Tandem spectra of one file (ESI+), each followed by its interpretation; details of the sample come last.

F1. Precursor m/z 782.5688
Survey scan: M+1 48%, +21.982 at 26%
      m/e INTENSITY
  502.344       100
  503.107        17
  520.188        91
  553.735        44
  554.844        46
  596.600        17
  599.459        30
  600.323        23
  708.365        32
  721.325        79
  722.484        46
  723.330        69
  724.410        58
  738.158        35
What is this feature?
Best ion formula, uncertain: C44H81NO8P+. A better scan would help confirm this. Some main peaks are unassigned, so the spectrum may be mixed. It comes off at 2909 s. CE 35.

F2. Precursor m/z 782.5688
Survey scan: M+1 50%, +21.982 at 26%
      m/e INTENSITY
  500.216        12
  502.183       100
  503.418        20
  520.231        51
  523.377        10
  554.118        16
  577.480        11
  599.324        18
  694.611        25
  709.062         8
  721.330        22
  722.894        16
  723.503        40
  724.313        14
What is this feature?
Best ion formula, uncertain: C44H81NO8P+. A better scan would help confirm this. Some main peaks are unassigned, so the spectrum may be mixed. It comes off at 2907 s. CE 35.

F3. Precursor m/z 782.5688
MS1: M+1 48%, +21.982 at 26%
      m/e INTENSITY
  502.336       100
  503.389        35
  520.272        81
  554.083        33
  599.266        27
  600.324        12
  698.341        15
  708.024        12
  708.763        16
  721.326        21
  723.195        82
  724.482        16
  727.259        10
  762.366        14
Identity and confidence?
Best ion formula, uncertain: C44H81NO8P+. A better scan would help confirm this. Some main peaks are unassigned, so the spectrum may be mixed. It comes off at 2910 s. CE 35.

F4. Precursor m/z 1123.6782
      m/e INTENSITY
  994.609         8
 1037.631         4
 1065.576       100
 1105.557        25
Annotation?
Best ion formula, uncertain: C60H92N8NaO11+. A better scan would help confirm this. Some main peaks are unassigned, so the spectrum may be mixed. It comes off at 2903 s. CE 35.

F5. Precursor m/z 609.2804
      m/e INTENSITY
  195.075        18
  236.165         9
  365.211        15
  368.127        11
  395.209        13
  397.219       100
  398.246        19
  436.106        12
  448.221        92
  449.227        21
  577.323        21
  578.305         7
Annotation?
Best ion formula, uncertain: C33H41N2O9+. Estimated probability 0.52. It comes off at 2903 s. CE 35.
Annotated peaks: 449.227 = C23H33N2O7+ | 436.106 = C23H18NO8+ | 398.246 = C28H32NO+ | 365.211 = C24H29O3+ | 236.165 = C14H22NO2+ | 195.075 = C9H11N2O3+
Candidates for C33H40N2O9 [M+H]+, with the chance of each: Reserpine, COC(=O)C1C2CC3c4[nH]c5cc(OC)ccc5c4CCN3CC2CC(OC(=O)c2cc(OC)c(OC)c(OC)c2)C1OC 0.30 | Methoserpidine, COC(=O)C1C2CC3c4[nH]c5ccc(OC)cc5c4CCN3CC2CC(OC(=O)c2cc(OC)c(OC)c(OC)c2)C1OC 0.10 | none of these 0.60

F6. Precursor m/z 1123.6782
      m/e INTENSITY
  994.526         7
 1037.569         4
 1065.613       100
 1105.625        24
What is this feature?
Tentatively Aureobasidin A, CCC(C)C1NC(=O)C2CCCN2C(=O)C(Cc2ccccc2)N(C)C(=O)C(Cc2ccccc2)NC(=O)C(C(C)C)N(C)C(=O)C(C(C)CC)OC(=O)C(C(C)(C)O)N(C)C(=O)C(CC(C)C)NC(=O)C(C(C)C)N(C)C1=O or a related isomer (C60H92N8O11, [M+Na]+). A better scan would help confirm this. Estimated probability 0.68. It comes off at 2908 s. CE 35.
Annotated peaks: 1037.569 = C54H78N8NaO11+ (C6H14 lost) | 994.526 = C52H73N7NaO11+
Candidates for C60H92N8O11 [M+Na]+, with the chance of each: Aureobasidin A, CCC(C)C1NC(=O)C2CCCN2C(=O)C(Cc2ccccc2)N(C)C(=O)C(Cc2ccccc2)NC(=O)C(C(C)C)N(C)C(=O)C(C(C)CC)OC(=O)C(C(C)(C)O)N(C)C(=O)C(CC(C)C)NC(=O)C(C(C)C)N(C)C1=O 0.68 | none of these 0.32

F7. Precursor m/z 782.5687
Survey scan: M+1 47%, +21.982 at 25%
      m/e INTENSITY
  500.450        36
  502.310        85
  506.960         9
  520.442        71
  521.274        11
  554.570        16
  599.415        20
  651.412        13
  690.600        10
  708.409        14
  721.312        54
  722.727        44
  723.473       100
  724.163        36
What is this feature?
Best ion formula, uncertain: C44H81NO8P+. Some main peaks are unassigned, so the spectrum may be mixed. It comes off at 2904 s. CE 35.

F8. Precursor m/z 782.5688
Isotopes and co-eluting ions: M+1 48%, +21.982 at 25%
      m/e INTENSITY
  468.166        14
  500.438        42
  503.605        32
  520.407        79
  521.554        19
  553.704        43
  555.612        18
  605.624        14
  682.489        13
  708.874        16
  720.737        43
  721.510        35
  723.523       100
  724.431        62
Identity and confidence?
Best ion formula, uncertain: C44H81NO8P+. Estimated probability 0.66. It comes off at 2906 s. CE 35.
Annotated peaks: 721.510 = C42H74O7P+ (C2H7NO lost) | 682.489 = C42H69NO4P+ | 605.624 = C41H81O2+

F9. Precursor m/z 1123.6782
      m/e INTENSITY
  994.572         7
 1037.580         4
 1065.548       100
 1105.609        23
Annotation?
Best ion formula, uncertain: C60H92N8NaO11+. A better scan would help confirm this. Some main peaks are unassigned, so the spectrum may be mixed. It comes off at 2905 s. CE 35.

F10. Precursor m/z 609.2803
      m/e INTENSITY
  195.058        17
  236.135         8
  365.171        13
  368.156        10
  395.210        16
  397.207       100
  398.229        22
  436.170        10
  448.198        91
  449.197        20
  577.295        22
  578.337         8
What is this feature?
Tentatively Reserpine, COC(=O)C1C2CC3c4[nH]c5cc(OC)ccc5c4CCN3CC2CC(OC(=O)c2cc(OC)c(OC)c(OC)c2)C1OC (C33H40N2O9, [M+H]+). Estimated probability 0.56. It comes off at 2904 s. CE 35.
Annotated peaks: 449.197 = C27H29O6+ | 448.198 = C23H30NO8+ | 365.171 = C18H25N2O6+
Candidates for C33H40N2O9 [M+H]+, with the chance of each: Reserpine, COC(=O)C1C2CC3c4[nH]c5cc(OC)ccc5c4CCN3CC2CC(OC(=O)c2cc(OC)c(OC)c(OC)c2)C1OC 0.56 | Methoserpidine, COC(=O)C1C2CC3c4[nH]c5ccc(OC)cc5c4CCN3CC2CC(OC(=O)c2cc(OC)c(OC)c(OC)c2)C1OC 0.19 | COC(=O)C1C2CC3c4[nH]c5cc(CO)ccc5c4CCN3CC2CC(OC(=O)c2cc(OC)c(OC)c(OC)c2)C1OC 0.03 | none of these 0.22

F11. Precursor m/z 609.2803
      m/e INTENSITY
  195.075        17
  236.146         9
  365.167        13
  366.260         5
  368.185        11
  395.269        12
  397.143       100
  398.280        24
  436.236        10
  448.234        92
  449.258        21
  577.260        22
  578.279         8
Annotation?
Likely Reserpine, COC(=O)C1C2CC3c4[nH]c5cc(OC)ccc5c4CCN3CC2CC(OC(=O)c2cc(OC)c(OC)c(OC)c2)C1OC or a close isomer (C33H40N2O9, [M+H]+). A better scan would help confirm this. Estimated probability 0.76. It comes off at 2907 s. CE 35.
Annotated peaks: 577.260 = C32H37N2O8+ (CH4O lost) | 448.234 = C24H34NO7+ | 397.143 = C21H21N2O6+ | 395.269 = C25H35N2O2+ | 368.185 = C22H26NO4+ | 195.075 = C9H11N2O3+
Candidates for C33H40N2O9 [M+H]+, with the chance of each: Reserpine, COC(=O)C1C2CC3c4[nH]c5cc(OC)ccc5c4CCN3CC2CC(OC(=O)c2cc(OC)c(OC)c(OC)c2)C1OC 0.40 | Methoserpidine, COC(=O)C1C2CC3c4[nH]c5ccc(OC)cc5c4CCN3CC2CC(OC(=O)c2cc(OC)c(OC)c(OC)c2)C1OC 0.13 | none of these 0.47

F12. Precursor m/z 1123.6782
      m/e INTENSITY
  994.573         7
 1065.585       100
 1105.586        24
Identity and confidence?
Best ion formula, uncertain: C60H92N8NaO11+. A better scan would help confirm this. Some main peaks are unassigned, so the spectrum may be mixed. It comes off at 2906 s. CE 35.

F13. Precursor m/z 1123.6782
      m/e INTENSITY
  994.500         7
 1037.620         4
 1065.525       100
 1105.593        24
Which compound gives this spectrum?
Best ion formula, uncertain: C60H92N8NaO11+. A better scan would help confirm this. Some main peaks are unassigned, so the spectrum may be mixed. It comes off at 2909 s. CE 35.

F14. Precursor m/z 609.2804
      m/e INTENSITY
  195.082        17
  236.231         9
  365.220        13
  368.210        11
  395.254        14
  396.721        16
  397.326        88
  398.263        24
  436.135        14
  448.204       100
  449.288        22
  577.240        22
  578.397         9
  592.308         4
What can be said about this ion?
Tentatively Reserpine, COC(=O)C1C2CC3c4[nH]c5cc(OC)ccc5c4CCN3CC2CC(OC(=O)c2cc(OC)c(OC)c(OC)c2)C1OC (C33H40N2O9, [M+H]+). A better scan would help confirm this. Estimated probability 0.58. It comes off at 2909 s. CE 35.
Annotated peaks: 436.135 = C24H22NO7+ | 395.254 = C21H35N2O5+ | 195.082 = C14H11O+
Candidates for C33H40N2O9 [M+H]+, with the chance of each: Reserpine, COC(=O)C1C2CC3c4[nH]c5cc(OC)ccc5c4CCN3CC2CC(OC(=O)c2cc(OC)c(OC)c(OC)c2)C1OC 0.58 | Methoserpidine, COC(=O)C1C2CC3c4[nH]c5ccc(OC)cc5c4CCN3CC2CC(OC(=O)c2cc(OC)c(OC)c(OC)c2)C1OC 0.21 | none of these 0.21

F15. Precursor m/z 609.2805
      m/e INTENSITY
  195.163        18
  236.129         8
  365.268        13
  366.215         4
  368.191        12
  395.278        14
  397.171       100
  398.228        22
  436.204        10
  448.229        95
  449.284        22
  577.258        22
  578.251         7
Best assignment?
Tentatively Reserpine, COC(=O)C1C2CC3c4[nH]c5cc(OC)ccc5c4CCN3CC2CC(OC(=O)c2cc(OC)c(OC)c(OC)c2)C1OC (C33H40N2O9, [M+H]+). A better scan would help confirm this. Estimated probability 0.52. It comes off at 2906 s. CE 35.
Annotated peaks: 577.258 = C32H37N2O8+ (CH4O lost) | 449.284 = C28H37N2O3+ | 368.191 = C15H30NO9+ | 236.129 = C13H18NO3+
Candidates for C33H40N2O9 [M+H]+, with the chance of each: Reserpine, COC(=O)C1C2CC3c4[nH]c5cc(OC)ccc5c4CCN3CC2CC(OC(=O)c2cc(OC)c(OC)c(OC)c2)C1OC 0.52 | Methoserpidine, COC(=O)C1C2CC3c4[nH]c5ccc(OC)cc5c4CCN3CC2CC(OC(=O)c2cc(OC)c(OC)c(OC)c2)C1OC 0.15 | COC(=O)C1C2CC3c4[nH]c5cc(CO)ccc5c4CCN3CC2CC(OC(=O)c2cc(OC)c(OC)c(OC)c2)C1OC 0.03 | none of these 0.30

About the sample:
Organism listed for the study: Cucurbita maxima
Mass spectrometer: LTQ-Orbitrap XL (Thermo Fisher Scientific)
Sample: treatment: boiled; tissue: fruit; isolate: KDRI2022_SE67_CM0001
Dataset: LC-MS analysis of boiled squash
